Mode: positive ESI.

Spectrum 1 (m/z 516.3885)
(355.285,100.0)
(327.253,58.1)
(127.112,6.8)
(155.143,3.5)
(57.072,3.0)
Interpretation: Ranked ion formulas (unconfirmed): C28H54NO7+ (93% of fragment height). Assuming C28H54NO7+: fragments: 355.285 C21H39O4+, 327.253 C19H35O4+, 127.112 C8H15O+. RT 1010 s.

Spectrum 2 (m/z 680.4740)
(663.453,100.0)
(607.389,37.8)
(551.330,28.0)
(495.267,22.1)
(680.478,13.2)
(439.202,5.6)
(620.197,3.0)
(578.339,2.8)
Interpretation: Ranked ion formulas (unconfirmed): C35H72NO7P2+ (76% of fragment height). RT 636 s.

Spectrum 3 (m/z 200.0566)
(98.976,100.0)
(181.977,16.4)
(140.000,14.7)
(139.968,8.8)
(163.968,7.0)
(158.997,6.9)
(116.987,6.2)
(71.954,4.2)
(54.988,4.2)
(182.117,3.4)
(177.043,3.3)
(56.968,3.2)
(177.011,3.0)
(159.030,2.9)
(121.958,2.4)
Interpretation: Probably not a sample metabolite as such: calcium adduct ion, CaC5H15NO3Na+. RT 666 s.

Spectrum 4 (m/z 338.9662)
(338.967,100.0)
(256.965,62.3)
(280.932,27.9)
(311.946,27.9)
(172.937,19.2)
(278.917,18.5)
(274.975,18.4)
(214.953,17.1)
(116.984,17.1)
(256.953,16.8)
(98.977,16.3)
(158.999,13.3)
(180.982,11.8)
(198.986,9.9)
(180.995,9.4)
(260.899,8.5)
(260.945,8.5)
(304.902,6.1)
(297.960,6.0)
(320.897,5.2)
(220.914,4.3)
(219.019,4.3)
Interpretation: Likely inorganic or metal-containing ion. RT 592 s.

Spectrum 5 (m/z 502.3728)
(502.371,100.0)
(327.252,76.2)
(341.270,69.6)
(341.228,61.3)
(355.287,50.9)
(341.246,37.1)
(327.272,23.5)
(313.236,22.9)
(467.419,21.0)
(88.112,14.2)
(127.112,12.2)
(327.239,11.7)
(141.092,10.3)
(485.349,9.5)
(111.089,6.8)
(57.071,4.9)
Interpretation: Losses from the precursor: NH3 to 485.349. By mass alone: 141.092 C8H13O2+, 127.112 C8H15O+, 88.112 C5H14N+, 57.071 C4H9+. RT 582 s.

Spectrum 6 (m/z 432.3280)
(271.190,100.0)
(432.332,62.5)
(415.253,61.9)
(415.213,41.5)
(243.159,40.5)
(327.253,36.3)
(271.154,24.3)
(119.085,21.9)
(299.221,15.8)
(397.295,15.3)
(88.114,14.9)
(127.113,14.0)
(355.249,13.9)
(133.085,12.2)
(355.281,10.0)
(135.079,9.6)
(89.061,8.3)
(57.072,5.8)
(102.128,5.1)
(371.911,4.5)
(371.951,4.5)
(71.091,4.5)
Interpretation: By mass alone: 119.085 C9H11+, 102.128 C6H16N+, 89.061 C4H9O2+. RT 1041 s.

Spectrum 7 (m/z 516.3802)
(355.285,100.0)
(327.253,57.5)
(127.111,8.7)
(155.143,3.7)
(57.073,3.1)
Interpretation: Ranked ion formulas (unconfirmed): C28H55NO5P+ (93% of fragment height); C30H50N3O4+ (93% of fragment height). RT 738 s.

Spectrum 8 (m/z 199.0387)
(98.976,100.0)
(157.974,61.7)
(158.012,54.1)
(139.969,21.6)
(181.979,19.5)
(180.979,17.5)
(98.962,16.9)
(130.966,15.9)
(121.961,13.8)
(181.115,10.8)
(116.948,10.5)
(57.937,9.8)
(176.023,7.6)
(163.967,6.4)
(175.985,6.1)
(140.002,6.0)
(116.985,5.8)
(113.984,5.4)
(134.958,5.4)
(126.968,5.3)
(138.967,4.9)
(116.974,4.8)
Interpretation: Likely inorganic or metal-containing ion. RT 877 s.

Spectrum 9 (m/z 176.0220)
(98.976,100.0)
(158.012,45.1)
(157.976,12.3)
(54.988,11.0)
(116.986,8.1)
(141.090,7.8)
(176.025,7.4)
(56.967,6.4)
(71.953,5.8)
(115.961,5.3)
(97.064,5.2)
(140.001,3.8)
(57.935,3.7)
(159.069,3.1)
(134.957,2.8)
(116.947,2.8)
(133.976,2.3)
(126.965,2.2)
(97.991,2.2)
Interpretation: Probably not a sample metabolite as such: calcium adduct ion, CaC4H10NO4+. RT 649 s.

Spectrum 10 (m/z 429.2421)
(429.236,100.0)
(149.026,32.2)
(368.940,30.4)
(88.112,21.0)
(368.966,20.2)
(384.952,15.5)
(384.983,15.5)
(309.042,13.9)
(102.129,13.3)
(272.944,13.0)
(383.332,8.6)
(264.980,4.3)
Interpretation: By mass alone: 102.129 C6H16N+, 88.112 C5H14N+. RT 572 s.

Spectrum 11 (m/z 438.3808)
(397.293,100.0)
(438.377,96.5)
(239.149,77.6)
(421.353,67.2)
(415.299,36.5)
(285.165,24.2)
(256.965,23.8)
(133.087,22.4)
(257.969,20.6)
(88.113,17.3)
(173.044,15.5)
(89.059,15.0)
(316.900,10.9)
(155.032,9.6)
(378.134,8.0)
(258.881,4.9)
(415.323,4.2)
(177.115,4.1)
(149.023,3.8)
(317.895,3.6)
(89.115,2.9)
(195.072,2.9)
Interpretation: C23H52NO6+; most likely C23H48O6 as [M+NH4]+. No structure assigned. RT 541 s.

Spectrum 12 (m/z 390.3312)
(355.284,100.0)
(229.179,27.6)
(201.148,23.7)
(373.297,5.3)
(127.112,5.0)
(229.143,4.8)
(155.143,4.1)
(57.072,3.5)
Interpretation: Ranked ion formulas (unconfirmed): C20H44N3O4+ (72% of fragment height). RT 1038 s.

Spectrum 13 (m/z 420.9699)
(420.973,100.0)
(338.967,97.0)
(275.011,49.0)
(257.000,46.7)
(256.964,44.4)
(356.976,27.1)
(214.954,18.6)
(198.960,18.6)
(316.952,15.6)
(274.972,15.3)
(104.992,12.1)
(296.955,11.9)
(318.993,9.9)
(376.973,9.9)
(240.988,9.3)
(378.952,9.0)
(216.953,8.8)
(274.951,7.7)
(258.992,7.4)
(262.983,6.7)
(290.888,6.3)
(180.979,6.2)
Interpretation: Likely inorganic or metal-containing ion. RT 1118 s.

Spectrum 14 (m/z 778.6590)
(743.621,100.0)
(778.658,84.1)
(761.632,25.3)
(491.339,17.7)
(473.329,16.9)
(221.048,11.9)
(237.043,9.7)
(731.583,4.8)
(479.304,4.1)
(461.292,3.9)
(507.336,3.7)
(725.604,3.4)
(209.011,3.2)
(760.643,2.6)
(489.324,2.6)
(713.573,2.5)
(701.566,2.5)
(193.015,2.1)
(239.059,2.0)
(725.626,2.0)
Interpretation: Losses from the precursor: NH3 to 761.632, H2O + NH3 to 743.621. RT 1047 s.

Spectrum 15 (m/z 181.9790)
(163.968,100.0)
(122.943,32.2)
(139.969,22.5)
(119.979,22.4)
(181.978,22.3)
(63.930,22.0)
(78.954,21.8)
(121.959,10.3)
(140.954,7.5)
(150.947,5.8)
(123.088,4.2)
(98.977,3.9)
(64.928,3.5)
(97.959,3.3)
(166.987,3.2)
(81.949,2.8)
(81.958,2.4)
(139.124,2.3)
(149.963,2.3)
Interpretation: Likely inorganic or metal-containing ion. RT 602 s.

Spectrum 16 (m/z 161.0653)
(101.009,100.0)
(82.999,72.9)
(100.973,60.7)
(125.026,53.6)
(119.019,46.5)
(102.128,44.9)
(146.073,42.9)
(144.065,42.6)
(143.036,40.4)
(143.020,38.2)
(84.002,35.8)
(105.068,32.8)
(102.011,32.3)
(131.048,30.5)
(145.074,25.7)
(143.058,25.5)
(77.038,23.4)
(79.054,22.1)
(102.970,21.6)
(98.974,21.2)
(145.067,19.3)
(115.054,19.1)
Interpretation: Losses from the precursor: C3H6 to 119.019. RT 1107 s.

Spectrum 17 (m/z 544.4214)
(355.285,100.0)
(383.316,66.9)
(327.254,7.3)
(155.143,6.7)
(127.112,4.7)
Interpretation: Ranked ion formulas (unconfirmed): C30H58NO7+ (88% of fragment height). Assuming C30H58NO7+: fragment formulas: 383.316 C23H43O4+, 355.285 C21H39O4+, 327.254 C19H35O4+, 155.143 C10H19O+, 127.112 C8H15O+. RT 644 s.

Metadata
Sample metadata: method: positive mode; material: lipid standards; run type: standard
Data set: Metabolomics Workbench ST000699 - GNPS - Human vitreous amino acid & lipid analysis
